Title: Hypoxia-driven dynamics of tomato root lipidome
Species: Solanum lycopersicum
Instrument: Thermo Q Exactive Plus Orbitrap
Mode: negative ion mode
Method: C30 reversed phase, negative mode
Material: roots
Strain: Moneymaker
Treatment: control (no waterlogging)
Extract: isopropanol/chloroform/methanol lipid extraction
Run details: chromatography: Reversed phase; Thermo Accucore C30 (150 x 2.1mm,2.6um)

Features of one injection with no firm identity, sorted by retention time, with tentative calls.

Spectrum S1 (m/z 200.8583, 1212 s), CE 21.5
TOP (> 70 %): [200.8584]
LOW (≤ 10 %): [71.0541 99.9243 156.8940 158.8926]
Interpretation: Reads as inorganic or metal-containing ion. (p = 0.80)

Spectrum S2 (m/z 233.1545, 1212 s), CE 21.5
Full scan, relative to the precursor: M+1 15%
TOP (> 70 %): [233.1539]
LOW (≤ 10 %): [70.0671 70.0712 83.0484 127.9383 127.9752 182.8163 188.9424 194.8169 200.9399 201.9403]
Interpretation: Reads as inorganic or metal-containing ion. This scan alone may not settle the call. (p = 0.78)

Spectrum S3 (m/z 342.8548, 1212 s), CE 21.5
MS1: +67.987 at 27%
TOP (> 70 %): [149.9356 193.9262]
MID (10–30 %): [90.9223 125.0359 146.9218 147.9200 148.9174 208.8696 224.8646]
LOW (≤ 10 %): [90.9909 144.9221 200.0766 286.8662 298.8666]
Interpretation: Reads as inorganic or metal-containing ion. (p = 0.80)
